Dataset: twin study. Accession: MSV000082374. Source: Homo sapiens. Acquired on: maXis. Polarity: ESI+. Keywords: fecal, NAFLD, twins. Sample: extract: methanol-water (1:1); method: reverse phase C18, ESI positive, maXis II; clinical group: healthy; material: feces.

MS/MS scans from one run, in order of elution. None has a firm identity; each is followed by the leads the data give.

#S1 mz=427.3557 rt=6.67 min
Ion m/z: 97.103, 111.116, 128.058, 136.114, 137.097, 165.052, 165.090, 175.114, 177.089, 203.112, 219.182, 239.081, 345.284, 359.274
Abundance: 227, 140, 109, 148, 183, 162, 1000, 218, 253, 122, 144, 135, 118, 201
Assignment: C29H47O2+; most likely C29H46O2 as [M+H]+. No structure assigned. Much of the strong signal is not assigned to this ion.

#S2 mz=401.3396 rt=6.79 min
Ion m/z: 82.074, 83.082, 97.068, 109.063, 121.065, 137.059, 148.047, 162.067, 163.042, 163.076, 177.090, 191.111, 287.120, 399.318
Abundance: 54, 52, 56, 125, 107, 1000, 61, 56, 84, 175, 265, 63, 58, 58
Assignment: Ion formula probably C27H45O2+.
Peak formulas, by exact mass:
  m/z 121.065 C8H9O+
  m/z 137.059 C8H9O2+
  m/z 163.076 C10H11O2+
  m/z 177.090 C11H13O2+

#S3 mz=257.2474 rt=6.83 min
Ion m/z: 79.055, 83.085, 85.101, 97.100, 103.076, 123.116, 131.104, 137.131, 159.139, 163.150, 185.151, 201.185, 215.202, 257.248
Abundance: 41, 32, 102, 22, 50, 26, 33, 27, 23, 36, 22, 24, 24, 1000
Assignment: Ion formula C16H33O2+; adduct and structure open.

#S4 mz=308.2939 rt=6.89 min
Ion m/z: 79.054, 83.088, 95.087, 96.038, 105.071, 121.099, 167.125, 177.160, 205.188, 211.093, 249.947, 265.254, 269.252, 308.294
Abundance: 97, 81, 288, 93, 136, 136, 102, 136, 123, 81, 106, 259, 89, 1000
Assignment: Ion formula probably C20H38NO+.

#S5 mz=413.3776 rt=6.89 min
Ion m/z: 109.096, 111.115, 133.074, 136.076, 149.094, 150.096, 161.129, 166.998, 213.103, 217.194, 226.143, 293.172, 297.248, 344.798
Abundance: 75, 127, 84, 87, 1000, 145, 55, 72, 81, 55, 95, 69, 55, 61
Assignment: Ion formula probably C29H49O+. A better scan would help confirm this. Much of the strong signal is not assigned to this ion.

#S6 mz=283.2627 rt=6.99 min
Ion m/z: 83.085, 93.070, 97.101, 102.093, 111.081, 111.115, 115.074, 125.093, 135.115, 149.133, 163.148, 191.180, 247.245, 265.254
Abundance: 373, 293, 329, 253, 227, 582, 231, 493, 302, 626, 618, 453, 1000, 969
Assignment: Ion formula C18H35O2+; adduct and structure open. A better scan would help confirm this.

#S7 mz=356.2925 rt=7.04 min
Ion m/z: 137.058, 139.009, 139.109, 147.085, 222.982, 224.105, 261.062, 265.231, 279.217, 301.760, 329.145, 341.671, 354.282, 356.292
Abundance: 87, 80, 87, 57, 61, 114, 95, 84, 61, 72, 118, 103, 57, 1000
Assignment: Ion formula C22H39NNaO+; adduct and structure open. This ion alone may not settle the call.

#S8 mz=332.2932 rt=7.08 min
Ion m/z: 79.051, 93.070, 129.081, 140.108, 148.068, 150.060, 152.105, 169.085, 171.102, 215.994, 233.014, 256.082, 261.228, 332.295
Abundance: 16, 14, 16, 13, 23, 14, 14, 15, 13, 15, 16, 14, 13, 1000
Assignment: Ion formula probably C22H38NO+. A better scan would help confirm this.

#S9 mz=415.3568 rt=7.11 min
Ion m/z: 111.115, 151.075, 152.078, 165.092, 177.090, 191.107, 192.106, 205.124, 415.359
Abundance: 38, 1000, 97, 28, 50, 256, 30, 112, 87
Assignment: C28H47O2+; most likely C28H46O2 as [M+H]+. No structure assigned. Class: Prenol lipids.
Chance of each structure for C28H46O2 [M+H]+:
  CC(C)=CCCC(C)CCCC(C)CCCC1(C)CCc2cc(O)c(C)c(C)c2O1 0.28
  CC(C)=CCCC(C)CCCC(C)CCCC1(C)CCc2c(C)c(O)cc(C)c2O1 0.13
  other 0.59
Peak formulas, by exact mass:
  m/z 151.075 C9H11O2+
  m/z 177.090 C11H13O2+
  m/z 191.107 C12H15O2+
  m/z 415.359 precursor

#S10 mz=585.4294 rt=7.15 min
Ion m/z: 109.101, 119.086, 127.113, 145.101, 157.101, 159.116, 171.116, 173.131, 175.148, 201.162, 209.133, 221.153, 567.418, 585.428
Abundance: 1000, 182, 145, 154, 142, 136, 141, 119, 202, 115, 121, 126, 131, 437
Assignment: Tentatively Antheraxanthin, CC(C=CC=C(C)C=CC1=C(C)CC(O)CC1(C)C)=CC=CC=C(C)C=CC=C(C)C=CC12OC1(C)CC(O)CC2(C)C or a related isomer (C40H56O3, [M+H]+).
Chance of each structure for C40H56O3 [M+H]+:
  capsanthin, CC(C=CC=C(C)C=CC(=O)C1(C)CC(O)CC1(C)C)=CC=CC=C(C)C=CC=C(C)C=CC1=C(C)CC(O)CC1(C)C 0.30
  Antheraxanthin, CC(C=CC=C(C)C=CC1=C(C)CC(O)CC1(C)C)=CC=CC=C(C)C=CC=C(C)C=CC12OC1(C)CC(O)CC2(C)C 0.26
  CC(=O)CCCC(C)(C)C(=O)C=CC(C)=CC=CC(C)=CC=CC=C(C)C=CC=C(C)C=CC12OC1(C)CCCC2(C)C 0.06
  other 0.38
Peak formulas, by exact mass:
  m/z 109.101 C8H13+
  m/z 119.086 C9H11+
  m/z 145.101 C11H13+
  m/z 157.101 C12H13+
  m/z 159.116 C12H15+
  m/z 171.116 C13H15+
  m/z 173.131 C13H17+
  m/z 175.148 C13H19+
  m/z 209.133 C16H17+
  m/z 221.153 C14H21O2+
  m/z 567.418 C40H55O2+
  m/z 585.428 precursor

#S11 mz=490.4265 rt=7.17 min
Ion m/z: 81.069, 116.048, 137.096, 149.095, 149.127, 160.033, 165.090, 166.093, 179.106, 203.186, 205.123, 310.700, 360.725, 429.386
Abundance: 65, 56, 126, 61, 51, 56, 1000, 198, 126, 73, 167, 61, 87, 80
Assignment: Ion formula probably C31H56NO3+. A better scan would help confirm this.

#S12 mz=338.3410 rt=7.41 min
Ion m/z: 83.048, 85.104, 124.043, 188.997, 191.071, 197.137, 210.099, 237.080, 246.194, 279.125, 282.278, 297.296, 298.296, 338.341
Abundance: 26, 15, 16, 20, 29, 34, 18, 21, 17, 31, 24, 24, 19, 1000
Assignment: Ion formula probably C22H44NO+. A better scan would help confirm this.

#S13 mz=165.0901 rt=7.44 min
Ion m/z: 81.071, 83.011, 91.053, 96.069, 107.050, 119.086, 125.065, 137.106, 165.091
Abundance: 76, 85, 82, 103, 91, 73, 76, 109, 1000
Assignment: C10H13O2+; most likely C10H12O2 as [M+H]+. No structure assigned.

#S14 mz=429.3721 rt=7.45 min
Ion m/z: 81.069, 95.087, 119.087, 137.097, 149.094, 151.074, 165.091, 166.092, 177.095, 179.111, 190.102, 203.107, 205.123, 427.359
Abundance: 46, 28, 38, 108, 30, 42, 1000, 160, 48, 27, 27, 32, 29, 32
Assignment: Ion formula C29H49O2+; adduct and structure open. A better scan would help confirm this.
Peak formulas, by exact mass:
  m/z 81.069 C6H9+
  m/z 165.091 C10H13O2+

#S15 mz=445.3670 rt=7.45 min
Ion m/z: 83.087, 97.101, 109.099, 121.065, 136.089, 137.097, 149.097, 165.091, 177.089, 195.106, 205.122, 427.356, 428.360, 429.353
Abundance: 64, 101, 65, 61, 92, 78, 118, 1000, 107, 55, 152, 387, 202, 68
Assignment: C29H49O3+; most likely C29H48O3 as [M+H]+. No structure assigned.
Chance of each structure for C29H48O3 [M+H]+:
  Cc1c(C)c2c(c(C)c1O)CCC(C)(CCCC(C)CCCC(C)CCCC(C)C=O)O2 (in silico) 0.05
  Cc1c(C)c2c(c(C)c1O)CCC(C)(CCCC(C)CCCC(C)CCCC1(C)CO1)O2 (in silico) 0.04
  Cc1c(C)c2c(c(C)c1O)CC(=O)C(C)(CCCC(C)CCCC(C)CCCC(C)C)O2 0.04
  Cc1c(C)c2c(c(C)c1O)CCC(C)(CCCC(C)CCCC(C)CCC1OC1(C)C)O2 (in silico) 0.04
  other 0.83
Peak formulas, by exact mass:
  m/z 97.101 C7H13+
  m/z 121.065 C8H9O+
  m/z 165.091 C10H13O2+
  m/z 205.122 C13H17O2+
  m/z 427.356 C29H47O2+

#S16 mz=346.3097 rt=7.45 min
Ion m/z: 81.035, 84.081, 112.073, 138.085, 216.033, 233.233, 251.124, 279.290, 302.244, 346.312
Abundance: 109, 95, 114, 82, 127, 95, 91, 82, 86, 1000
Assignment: Ion formula probably C23H40NO+. A better scan would help confirm this.

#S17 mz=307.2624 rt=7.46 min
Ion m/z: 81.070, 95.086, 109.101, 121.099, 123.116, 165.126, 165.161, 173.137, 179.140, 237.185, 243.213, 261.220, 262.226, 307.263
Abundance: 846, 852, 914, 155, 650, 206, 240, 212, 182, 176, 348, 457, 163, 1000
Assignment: A weak lead: FA 18:3 ethyl ester, C20H34O2, [M+H]+. A better scan would help confirm this.
Peak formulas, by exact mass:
  m/z 81.070 C6H9+
  m/z 95.086 C7H11+
  m/z 109.101 C8H13+
  m/z 123.116 C9H15+
  m/z 237.185 C15H25O2+
  m/z 261.220 C18H29O+
  m/z 307.263 precursor

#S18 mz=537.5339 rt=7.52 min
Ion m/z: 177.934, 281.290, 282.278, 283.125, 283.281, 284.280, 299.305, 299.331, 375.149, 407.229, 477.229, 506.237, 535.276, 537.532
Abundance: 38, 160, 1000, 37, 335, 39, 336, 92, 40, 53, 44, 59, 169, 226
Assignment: Tentatively N-[2-(hexadecanoylamino)ethyl]hexadecanamide, CCCCCCCCCCCCCCCC(=O)NCCNC(=O)CCCCCCCCCCCCCCC or a related isomer (C34H68N2O2, [M+H]+). Class: Fatty Acyls.
Chance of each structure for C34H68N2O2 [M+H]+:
  N-[2-(hexadecanoylamino)ethyl]hexadecanamide, CCCCCCCCCCCCCCCC(=O)NCCNC(=O)CCCCCCCCCCCCCCC 0.66
  other 0.34
Peak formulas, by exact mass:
  m/z 282.278 C18H36NO+
  m/z 299.305 C18H39N2O+
  m/z 299.331 C20H43O+
  m/z 537.532 precursor

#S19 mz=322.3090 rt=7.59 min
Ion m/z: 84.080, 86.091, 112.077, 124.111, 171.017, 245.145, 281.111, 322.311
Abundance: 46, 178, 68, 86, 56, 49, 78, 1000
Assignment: Ion formula probably C21H40NO+. A better scan would help confirm this.

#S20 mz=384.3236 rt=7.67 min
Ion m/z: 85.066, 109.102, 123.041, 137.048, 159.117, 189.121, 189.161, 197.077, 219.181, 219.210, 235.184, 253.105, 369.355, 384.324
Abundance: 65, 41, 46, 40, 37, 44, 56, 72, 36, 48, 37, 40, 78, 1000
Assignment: Ion formula probably C24H43NNaO+. This ion alone may not settle the call.

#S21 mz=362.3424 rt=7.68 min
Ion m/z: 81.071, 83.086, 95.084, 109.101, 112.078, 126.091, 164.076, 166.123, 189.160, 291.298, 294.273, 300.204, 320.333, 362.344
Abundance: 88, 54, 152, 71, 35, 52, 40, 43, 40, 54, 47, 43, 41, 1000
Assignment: C24H44NO+; most likely C24H43NO as [M+H]+. No structure assigned.

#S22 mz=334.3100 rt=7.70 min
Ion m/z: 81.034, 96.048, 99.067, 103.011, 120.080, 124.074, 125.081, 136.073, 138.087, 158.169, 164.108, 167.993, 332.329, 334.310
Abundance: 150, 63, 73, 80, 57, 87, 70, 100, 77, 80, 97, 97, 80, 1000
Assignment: Ion formula probably C22H40NO+.

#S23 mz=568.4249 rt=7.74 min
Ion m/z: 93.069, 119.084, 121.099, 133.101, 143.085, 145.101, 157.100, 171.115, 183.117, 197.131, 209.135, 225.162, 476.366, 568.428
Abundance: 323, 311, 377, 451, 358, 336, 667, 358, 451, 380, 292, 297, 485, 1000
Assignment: Small ions: 157.100 C12H13+, 145.101 C11H13+, 143.085 C11H11+, 133.101 C10H13+, 93.069 C7H9+.

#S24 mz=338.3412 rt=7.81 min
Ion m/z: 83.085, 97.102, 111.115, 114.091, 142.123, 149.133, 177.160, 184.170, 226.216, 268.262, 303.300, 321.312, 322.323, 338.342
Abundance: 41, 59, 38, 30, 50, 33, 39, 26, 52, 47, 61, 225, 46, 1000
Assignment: Ion formula C22H44NO+; adduct and structure open. A better scan would help confirm this.

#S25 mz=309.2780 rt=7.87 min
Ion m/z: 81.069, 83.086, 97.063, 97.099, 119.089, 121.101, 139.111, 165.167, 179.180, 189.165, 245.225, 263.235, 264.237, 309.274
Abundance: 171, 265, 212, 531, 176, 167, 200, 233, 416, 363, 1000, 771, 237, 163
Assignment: Probably FA 18:2 ethyl ester, C20H36O2, as [M+H]+.

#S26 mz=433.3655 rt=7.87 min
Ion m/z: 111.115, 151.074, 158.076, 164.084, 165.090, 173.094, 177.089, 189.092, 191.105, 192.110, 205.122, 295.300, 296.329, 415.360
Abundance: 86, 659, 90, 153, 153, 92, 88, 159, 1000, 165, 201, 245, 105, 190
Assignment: Ion formula probably C28H49O3+. A better scan would help confirm this.
Peak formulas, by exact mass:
  m/z 164.084 C10H12O2+•
  m/z 189.092 C12H13O2+
  m/z 191.105 C12H15O2+
  m/z 205.122 C13H17O2+
  m/z 295.300 C20H39O+

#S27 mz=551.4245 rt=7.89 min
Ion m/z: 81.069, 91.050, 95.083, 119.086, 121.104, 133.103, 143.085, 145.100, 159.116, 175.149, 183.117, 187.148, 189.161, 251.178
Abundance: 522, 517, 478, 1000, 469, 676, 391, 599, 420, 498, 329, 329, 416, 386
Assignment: Ion formula probably C40H55O+. Much of the strong signal is not assigned to this ion.

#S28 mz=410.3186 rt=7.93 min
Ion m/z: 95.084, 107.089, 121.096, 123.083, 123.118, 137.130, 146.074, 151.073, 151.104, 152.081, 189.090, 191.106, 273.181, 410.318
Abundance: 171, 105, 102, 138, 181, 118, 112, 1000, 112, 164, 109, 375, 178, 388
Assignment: Small ions: 152.081 C7H10N3O+, 121.096 C4H13N2O2+.

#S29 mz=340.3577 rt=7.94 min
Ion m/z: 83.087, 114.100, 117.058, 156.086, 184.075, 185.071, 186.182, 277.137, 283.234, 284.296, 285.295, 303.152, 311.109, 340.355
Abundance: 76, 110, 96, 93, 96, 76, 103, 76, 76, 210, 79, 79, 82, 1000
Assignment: Losses from the precursor: C4H8 to 284.296.
